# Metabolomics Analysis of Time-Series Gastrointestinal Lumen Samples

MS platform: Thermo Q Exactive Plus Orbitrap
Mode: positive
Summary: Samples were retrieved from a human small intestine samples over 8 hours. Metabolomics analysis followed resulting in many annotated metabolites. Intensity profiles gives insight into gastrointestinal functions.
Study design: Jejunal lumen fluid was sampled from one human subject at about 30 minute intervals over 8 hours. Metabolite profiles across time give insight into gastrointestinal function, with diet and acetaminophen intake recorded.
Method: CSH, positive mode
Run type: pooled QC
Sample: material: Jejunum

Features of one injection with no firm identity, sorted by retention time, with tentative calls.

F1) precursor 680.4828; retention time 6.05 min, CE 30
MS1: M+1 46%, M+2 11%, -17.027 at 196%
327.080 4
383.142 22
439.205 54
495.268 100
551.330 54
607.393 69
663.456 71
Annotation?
Likely Tris(2,4-di-tert-butylphenyl)phosphate, CC(C)(C)c1ccc(OP(=O)(Oc2ccc(C(C)(C)C)cc2C(C)(C)C)Oc2ccc(C(C)(C)C)cc2C(C)(C)C)c(C(C)(C)C)c1 (C42H63O4P, [M+NH4]+). Class: Organic phosphoric acids and derivatives.
Assigned peaks: 663.456: C42H64O4P+ loss of NH3; 607.393: C38H56O4P+ loss of C4H11N; 551.330: C34H48O4P+ loss of C8H19N; 495.268: C30H40O4P+ loss of C12H27N; 439.205: C26H32O4P+; 383.142: C22H24O4P+; 327.080: C18H16O4P+
Chance of each structure for C42H63O4P [M+NH4]+: Tris(2,4-di-tert-butylphenyl)phosphate, CC(C)(C)c1ccc(OP(=O)(Oc2ccc(C(C)(C)C)cc2C(C)(C)C)Oc2ccc(C(C)(C)C)cc2C(C)(C)C)c(C(C)(C)C)c1 (0.72); tris(3,5-ditert-butylphenyl) phosphate, CC(C)(C)c1cc(OP(=O)(Oc2cc(C(C)(C)C)cc(C(C)(C)C)c2)Oc2cc(C(C)(C)C)cc(C(C)(C)C)c2)cc(C(C)(C)C)c1 (0.04); none of these (0.24)

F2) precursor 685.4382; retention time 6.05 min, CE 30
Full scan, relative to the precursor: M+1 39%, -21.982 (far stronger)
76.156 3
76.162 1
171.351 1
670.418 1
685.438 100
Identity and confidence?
Tentative composition C42H63NaO4P+. This ion alone may not settle the call.

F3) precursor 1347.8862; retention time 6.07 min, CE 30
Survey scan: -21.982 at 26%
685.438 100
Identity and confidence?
Ion formula C84H126NaO8P2+; adduct and structure open. This ion alone may not settle the call. Some main peaks are unassigned, so the spectrum may be mixed.

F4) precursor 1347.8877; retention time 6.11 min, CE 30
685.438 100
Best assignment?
Ion formula C84H126NaO8P2+; adduct and structure open. This ion alone may not settle the call. Some main peaks are unassigned, so the spectrum may be mixed.

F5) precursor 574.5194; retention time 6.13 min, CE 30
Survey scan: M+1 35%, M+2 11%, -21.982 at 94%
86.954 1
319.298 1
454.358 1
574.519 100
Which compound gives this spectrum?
Ion formula C35H69NNaO3+; adduct and structure open. This ion alone may not settle the call.

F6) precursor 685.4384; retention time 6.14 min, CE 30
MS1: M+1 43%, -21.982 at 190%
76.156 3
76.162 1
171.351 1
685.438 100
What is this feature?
Tentative composition C42H63NaO4P+. This ion alone may not settle the call.

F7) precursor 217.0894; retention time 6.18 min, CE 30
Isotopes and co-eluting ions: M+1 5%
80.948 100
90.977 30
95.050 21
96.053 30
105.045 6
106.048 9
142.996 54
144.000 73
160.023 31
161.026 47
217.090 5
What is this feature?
Precursor loses C4H8 to 161.026. Low-mass fragments fit 95.050 C6H7O+.

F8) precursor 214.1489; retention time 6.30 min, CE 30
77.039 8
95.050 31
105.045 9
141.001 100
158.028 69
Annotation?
Not annotated. The spectrum may be mixed.

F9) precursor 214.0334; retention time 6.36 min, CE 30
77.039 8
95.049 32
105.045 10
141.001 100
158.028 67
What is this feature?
Not annotated. The spectrum may be mixed.

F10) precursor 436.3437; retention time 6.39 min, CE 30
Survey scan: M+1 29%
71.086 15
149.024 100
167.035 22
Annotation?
C26H46NO4+; most likely C26H42O4 as [M+NH4]+. No structure assigned. Class: Benzene and substituted derivatives.
Assigned peaks: 167.035: C8H7O4+; 149.024: C8H5O3+; 71.086: C5H11+
Chance of each structure for C26H42O4 [M+NH4]+: Dinonyl phthalate, CCCCCCCCCOC(=O)c1ccccc1C(=O)OCCCCCCCCC (0.11); Octyl decyl phthalate, CCCCCCCCCCOC(=O)c1ccccc1C(=O)OCCCCCCCC (0.05); 1-O-heptyl 2-O-undecyl benzene-1,2-dicarboxylate, CCCCCCCCCCCOC(=O)c1ccccc1C(=O)OCCCCCCC (0.04); bis(2-ethylheptyl) benzene-1,2-dicarboxylate, CCCCCC(CC)COC(=O)c1ccccc1C(=O)OCC(CC)CCCCC (0.03); none of these (0.77)

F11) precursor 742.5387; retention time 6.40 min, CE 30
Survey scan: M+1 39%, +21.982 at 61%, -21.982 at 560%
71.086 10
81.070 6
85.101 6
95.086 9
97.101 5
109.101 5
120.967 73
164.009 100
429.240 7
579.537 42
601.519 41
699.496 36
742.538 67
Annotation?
A weak lead: PE 34:0, C39H78NO8P, [M+Na]+.
Assigned peaks: 742.538: C39H78NNaO8P+ precursor; 699.496: C37H73NaO8P+ loss of C2H5N; 601.519: C37H70NaO4+ loss of C2H8NO4P; 579.537: C37H71O4+ loss of C2H7NNaO4P; 429.240: C20H39NaO6P+; 164.009: C2H8NNaO4P+; 109.101: C8H13+; 97.101: C7H13+; 95.086: C7H11+; 85.101: C6H13+; 81.070: C6H9+; 71.086: C5H11+

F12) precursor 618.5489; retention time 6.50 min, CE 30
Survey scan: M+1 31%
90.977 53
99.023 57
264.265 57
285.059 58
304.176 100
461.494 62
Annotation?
Ion formula C39H72NO4+; adduct and structure open. This ion alone may not settle the call.

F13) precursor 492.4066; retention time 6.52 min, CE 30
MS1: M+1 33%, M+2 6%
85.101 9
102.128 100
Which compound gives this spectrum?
Tentative composition C30H54NO4+.
Assigned peaks: 85.101: C6H13+

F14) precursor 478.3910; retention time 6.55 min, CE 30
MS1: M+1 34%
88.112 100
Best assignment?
Tentative composition C29H52NO4+.
Assigned peaks: 88.112: C5H14N+

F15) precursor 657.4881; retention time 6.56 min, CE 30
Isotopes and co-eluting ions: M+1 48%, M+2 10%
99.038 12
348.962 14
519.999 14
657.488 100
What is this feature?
Ion formula C39H70KO5+; adduct and structure open. This ion alone may not settle the call.

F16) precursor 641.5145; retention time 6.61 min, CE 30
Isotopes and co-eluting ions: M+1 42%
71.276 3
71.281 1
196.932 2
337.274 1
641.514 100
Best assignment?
Ion formula C39H70NaO5+; adduct and structure open. A better scan would help confirm this.

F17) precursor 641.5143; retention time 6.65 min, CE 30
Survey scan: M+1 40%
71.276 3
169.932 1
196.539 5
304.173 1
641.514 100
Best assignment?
Tentative composition C39H70NaO5+. A better scan would help confirm this.

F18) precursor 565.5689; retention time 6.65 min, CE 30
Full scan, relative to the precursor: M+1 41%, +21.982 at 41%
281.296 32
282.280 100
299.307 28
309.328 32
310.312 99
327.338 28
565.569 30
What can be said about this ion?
Likely N-[2-(hexadecanoylamino)ethyl]octadecanamide, CCCCCCCCCCCCCCCCCC(=O)NCCNC(=O)CCCCCCCCCCCCCCC or a close isomer (C36H72N2O2, [M+H]+). Class: Fatty Acyls.
Assigned peaks: 565.569: C36H73N2O2+ precursor; 327.338: C20H43N2O+; 310.312: C20H40NO+; 309.328: C20H41N2+; 299.307: C18H39N2O+; 282.280: C18H36NO+; 281.296: C18H37N2+
Chance of each structure for C36H72N2O2 [M+H]+: N-[2-(hexadecanoylamino)ethyl]octadecanamide, CCCCCCCCCCCCCCCCCC(=O)NCCNC(=O)CCCCCCCCCCCCCCC (0.73); none of these (0.27)

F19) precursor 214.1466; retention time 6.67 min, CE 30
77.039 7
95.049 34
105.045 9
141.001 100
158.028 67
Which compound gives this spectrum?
No annotation. The spectrum may be mixed.
